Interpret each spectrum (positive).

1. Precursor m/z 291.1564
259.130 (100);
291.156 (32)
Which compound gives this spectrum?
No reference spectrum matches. Candidate ion formulas, none certain: C15H24NaO4+ 0.12. Neutral losses: CH4O to 259.130. Collision energy 27.5.

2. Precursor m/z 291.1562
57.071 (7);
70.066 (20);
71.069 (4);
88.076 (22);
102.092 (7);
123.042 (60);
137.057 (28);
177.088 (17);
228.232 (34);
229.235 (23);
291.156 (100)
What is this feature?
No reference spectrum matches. No confident formula. Neutral losses: C8H13NO5 to 88.076. Small ions: 102.092 C5H12NO+, 88.076 C4H10NO+. Collision energy 27.5.

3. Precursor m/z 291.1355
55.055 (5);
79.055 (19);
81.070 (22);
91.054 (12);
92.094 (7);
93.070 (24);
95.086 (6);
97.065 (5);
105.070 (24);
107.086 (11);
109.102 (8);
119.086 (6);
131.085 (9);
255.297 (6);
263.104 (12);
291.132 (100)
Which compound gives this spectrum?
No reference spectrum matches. Candidate ion formulas, none certain: C13H24O5P+ 0.30. Neutral losses: C2H4 to 263.104. Small ions: 119.086 C9H11+, 109.102 C8H13+, 107.086 C8H11+, 105.070 C8H9+, 97.065 C6H9O+, 93.070 C7H9+, 91.054 C7H7+, 81.070 C6H9+, 79.055 C6H7+. Possible markers: 91.054 (benzyl or tropylium). Collision energy 27.5.

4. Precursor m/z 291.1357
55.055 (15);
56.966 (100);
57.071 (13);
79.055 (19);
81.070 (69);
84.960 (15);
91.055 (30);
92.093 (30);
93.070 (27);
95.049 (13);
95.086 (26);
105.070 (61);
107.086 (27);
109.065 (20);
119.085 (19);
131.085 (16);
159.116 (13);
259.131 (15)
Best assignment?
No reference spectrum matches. No confident formula. Small ions: 131.085 C10H11+, 119.085 C9H11+, 109.065 C7H9O+, 107.086 C8H11+, 105.070 C8H9+, 95.086 C7H11+, 93.070 C7H9+, 91.055 C7H7+, 81.070 C6H9+, 79.055 C6H7+. Possible markers: 91.055 (benzyl or tropylium). Collision energy 27.5.

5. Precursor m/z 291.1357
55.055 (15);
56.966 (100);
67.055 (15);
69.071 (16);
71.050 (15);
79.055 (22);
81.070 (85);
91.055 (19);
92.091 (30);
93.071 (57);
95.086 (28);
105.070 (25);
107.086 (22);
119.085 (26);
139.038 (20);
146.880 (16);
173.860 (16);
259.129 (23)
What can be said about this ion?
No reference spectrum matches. No confident formula. Small ions: 119.085 C9H11+, 107.086 C8H11+, 105.070 C8H9+, 95.086 C7H11+, 93.071 C7H9+, 81.070 C6H9+, 79.055 C6H7+, 67.055 C5H7+. Collision energy 27.5.

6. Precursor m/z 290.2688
57.071 (17) C4H9+;
58.066 (3) C3H8N+;
70.066 (32) C4H8N+;
71.086 (3) C5H11+;
88.076 (46) C4H10NO+;
102.092 (26) C5H12NO+;
175.073 (3);
228.232 (71) C14H30NO+ (C2H6O2 lost);
272.259 (5) C16H34NO2+ (H2O lost);
290.268 (100) precursor
Best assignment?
Tentatively 2-[decyl-[2-(2-hydroxyethoxy)ethyl]amino]ethanol, CCCCCCCCCCN(CCO)CCOCCO or a related isomer (C16H35NO3, [M+H]+). Class: Organonitrogen compounds. Confidence 0.69. Collision energy 27.5.
Chance of each structure for C16H35NO3 [M+H]+: 2-[decyl-[2-(2-hydroxyethoxy)ethyl]amino]ethanol, CCCCCCCCCCN(CCO)CCOCCO: 0.69; something else: 0.31

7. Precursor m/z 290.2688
56.050 (18) C3H6N+;
57.071 (13) C4H9+;
58.066 (9) C3H8N+;
60.045 (3);
71.086 (6) C5H11+;
74.061 (14) C3H8NO+;
88.076 (83) C4H10NO+;
118.087 (11) C5H12NO2+;
122.081 (9) C4H12NO3+;
242.247 (67) C15H32NO+ (CH4O2 lost);
272.259 (4) C16H34NO2+ (H2O lost);
290.268 (100) precursor
Annotation?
C16H36NO3+; most likely C16H35NO3 as [M+H]+. No structure assigned. Confidence 0.89. Collision energy 27.5.
Chance of each structure for C16H35NO3 [M+H]+: N,N-bis(2-hydroxyethyl)dodecan-1-amine oxide, CCCCCCCCCCCC[N+]([O-])(CCO)CCO: 0.49; something else: 0.51

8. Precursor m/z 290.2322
67.055 (19) C5H7+;
81.070 (32) C6H9+;
91.054 (19) C7H7+;
93.070 (22) C7H9+;
95.086 (37) C7H11+;
105.070 (46) C8H9+;
107.086 (40) C8H11+;
119.086 (34) C9H11+;
123.044 (66) C7H7O2+;
124.048 (20);
139.039 (69);
145.101 (30) C11H13+;
159.117 (29) C12H15+;
161.132 (100) C12H17+;
164.070 (28);
201.163 (33) C15H21+ (H11NO4 lost);
219.174 (49) C15H23O+ (H9NO3 lost);
237.185 (23) C15H25O2+ (2 H2O + NH3 lost)
Annotation?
C15H32NO4+; most likely C15H28O4 as [M+NH4]+. No structure assigned. Confidence 0.85. Collision energy 27.5.

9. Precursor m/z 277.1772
177.088 (8) C9H14NaO2+;
215.119 (1);
236.055 (1);
273.267 (1);
277.177 (100) precursor
Best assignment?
C15H26NaO3+; most likely C15H26O3 as [M+Na]+. No structure assigned. Confidence 0.71. Collision energy 27.5.
Chance of each structure for C15H26O3 [M+Na]+: 6-Acetoxydihydrotheaspirane, CC(=O)OC1(C)CCCC(C)(C)C12CCC(C)O2: 0.16; something else: 0.84

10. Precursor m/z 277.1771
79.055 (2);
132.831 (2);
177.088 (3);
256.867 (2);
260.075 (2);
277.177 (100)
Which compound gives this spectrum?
Best ion formula, uncertain: C15H26NaO3+. Collision energy 27.5.

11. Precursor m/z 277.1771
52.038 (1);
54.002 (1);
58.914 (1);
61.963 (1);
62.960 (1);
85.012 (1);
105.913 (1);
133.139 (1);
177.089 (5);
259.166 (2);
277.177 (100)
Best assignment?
Best ion formula, uncertain: C15H26NaO3+. Collision energy 27.5.

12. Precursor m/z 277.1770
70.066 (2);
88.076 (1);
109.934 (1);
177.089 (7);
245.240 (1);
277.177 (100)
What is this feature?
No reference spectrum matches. No confident formula. Small ions: 88.076 C4H10NO+, 70.066 C4H8N+. Possible markers: 70.066 (proline immonium). Collision energy 27.5.

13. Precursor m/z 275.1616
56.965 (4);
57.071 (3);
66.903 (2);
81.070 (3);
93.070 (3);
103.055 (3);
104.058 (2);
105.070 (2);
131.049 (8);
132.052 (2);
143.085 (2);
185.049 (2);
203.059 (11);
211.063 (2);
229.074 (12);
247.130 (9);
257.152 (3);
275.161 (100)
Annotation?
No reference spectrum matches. No confident formula. Neutral losses: H2O to 257.152, C2H4 to 247.130. Small ions: 105.070 C8H9+, 93.070 C7H9+, 81.070 C6H9+. Collision energy 27.5.

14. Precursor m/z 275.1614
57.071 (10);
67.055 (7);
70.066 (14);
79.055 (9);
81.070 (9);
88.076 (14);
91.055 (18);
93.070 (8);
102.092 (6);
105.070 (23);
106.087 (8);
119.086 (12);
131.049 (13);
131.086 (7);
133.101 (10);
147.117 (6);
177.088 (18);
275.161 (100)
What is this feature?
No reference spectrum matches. No confident formula. Small ions: 147.117 C11H15+, 133.101 C10H13+, 119.086 C9H11+, 106.087 C4H12NO2+, 105.070 C8H9+, 102.092 C5H12NO+, 93.070 C7H9+, 91.055 C7H7+, 88.076 C4H10NO+, 81.070 C6H9+, 79.055 C6H7+, 70.066 C4H8N+, 67.055 C5H7+. Possible markers: 91.055 (benzyl or tropylium), 70.066 (proline immonium). Collision energy 27.5.

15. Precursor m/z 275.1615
55.055 (2) C4H7+;
56.966 (9);
69.070 (2) C5H9+;
71.050 (5) C4H7O+;
79.055 (4) C6H7+;
81.070 (7) C6H9+;
91.054 (4) C7H7+;
93.070 (7) C7H9+;
95.086 (5) C7H11+;
99.044 (2) C5H7O2+;
105.070 (7) C8H9+;
107.086 (5) C8H11+;
119.086 (4) C9H11+;
123.041 (6) C5H8NaO2+;
135.117 (5) C10H15+;
175.110 (2) C10H16NaO+;
203.059 (2);
275.161 (100) precursor
Best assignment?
Best ion formula, uncertain: C15H24NaO3+. Confidence 0.59. Collision energy 27.5.

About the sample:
Species named by the depositors: Illicium henryi
Mass spectrometer: Q Exactive
Dataset: Reference metabolome of Illicium henryi, several tissues, redundant spectra removed
